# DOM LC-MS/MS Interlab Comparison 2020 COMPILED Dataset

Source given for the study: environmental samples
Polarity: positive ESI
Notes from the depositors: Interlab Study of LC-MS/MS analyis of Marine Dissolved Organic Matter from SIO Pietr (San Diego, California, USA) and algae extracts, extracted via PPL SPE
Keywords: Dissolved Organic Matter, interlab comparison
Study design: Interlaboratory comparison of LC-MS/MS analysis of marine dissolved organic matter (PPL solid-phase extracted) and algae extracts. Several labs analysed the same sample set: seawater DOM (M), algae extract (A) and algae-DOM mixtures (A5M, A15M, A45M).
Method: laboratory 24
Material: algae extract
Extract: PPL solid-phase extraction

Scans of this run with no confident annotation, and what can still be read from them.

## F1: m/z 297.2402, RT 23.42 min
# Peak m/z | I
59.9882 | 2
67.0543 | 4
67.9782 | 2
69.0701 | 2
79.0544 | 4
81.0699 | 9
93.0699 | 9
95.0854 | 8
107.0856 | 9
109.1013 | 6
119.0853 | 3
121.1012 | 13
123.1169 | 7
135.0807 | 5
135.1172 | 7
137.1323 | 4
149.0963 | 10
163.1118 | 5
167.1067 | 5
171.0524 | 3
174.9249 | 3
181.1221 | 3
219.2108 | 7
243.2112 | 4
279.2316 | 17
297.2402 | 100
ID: Composition C16H34NaO3+; not identified further. Class: Organooxygen compounds. This ion alone may not settle the call.

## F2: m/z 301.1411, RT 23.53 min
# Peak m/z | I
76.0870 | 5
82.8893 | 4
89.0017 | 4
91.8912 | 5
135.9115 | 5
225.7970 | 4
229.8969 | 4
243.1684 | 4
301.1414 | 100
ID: Composition C16H22NaO4+; not identified further. This ion alone may not settle the call.

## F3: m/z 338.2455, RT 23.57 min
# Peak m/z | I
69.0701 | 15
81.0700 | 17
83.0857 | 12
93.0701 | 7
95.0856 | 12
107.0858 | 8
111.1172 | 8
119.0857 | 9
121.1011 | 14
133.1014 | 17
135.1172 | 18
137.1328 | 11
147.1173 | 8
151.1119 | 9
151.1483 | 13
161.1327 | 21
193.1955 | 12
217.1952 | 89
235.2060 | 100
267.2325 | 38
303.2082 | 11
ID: Losses from the precursor: H2O + NH3 to 303.2082. Fragments with one fitting formula: 161.1327 C12H17+, 135.1172 C10H15+, 81.0700 C6H9+.

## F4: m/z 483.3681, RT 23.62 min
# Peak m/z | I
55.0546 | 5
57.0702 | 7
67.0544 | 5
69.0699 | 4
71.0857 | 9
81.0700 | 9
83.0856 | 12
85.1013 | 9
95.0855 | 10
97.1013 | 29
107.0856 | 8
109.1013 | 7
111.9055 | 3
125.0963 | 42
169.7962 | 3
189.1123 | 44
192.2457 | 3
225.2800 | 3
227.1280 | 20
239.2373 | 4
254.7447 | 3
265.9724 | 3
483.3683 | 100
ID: Candidate ion formulas, none certain: C28H51O6+ (score 0.79, explains 89%). The first would be C28H50O6 as [M+H]+. Under C28H51O6+: fragments: 227.1280 C12H19O4+, 189.1123 C9H17O4+, 125.0963 C8H13O+, 97.1013 C7H13+, 95.0855 C7H11+, 83.0856 C6H11+.

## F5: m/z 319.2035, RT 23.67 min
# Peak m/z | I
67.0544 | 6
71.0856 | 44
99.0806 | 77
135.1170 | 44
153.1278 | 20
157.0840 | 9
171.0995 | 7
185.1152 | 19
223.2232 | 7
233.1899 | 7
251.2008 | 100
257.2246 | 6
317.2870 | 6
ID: Fragments with one fitting formula: 135.1170 C10H15+, 99.0806 C6H11O+, 71.0856 C5H11+. Candidate ion formulas, none certain: C16H32O4P+ (score 0.43, explains 70%).

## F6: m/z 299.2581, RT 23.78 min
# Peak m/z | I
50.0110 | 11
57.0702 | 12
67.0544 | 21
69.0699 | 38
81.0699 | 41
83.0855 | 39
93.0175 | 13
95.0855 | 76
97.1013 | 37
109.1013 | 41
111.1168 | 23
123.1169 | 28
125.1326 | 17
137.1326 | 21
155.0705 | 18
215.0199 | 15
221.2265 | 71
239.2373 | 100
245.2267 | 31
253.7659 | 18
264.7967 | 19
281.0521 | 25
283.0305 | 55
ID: Losses from the precursor: 3 H2O to 245.2267, C2H4O2 to 239.2373. Composition C18H35O3+; not identified further. This scan alone may not settle the call.

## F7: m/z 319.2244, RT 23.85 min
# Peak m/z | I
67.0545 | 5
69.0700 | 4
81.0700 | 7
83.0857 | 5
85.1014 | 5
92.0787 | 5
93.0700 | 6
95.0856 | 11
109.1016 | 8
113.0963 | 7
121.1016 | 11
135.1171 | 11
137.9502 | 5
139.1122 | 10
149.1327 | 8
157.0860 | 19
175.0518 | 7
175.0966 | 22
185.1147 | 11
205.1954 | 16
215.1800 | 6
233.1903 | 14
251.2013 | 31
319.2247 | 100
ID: Fragments with one fitting formula: 157.0860 C8H13O3+, 135.1171 C10H15+, 95.0856 C7H11+.

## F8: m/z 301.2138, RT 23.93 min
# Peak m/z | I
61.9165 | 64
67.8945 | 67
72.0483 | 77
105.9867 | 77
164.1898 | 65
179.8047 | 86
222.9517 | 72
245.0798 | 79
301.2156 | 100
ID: Composition C18H30NaO2+; not identified further. This ion alone may not settle the call.
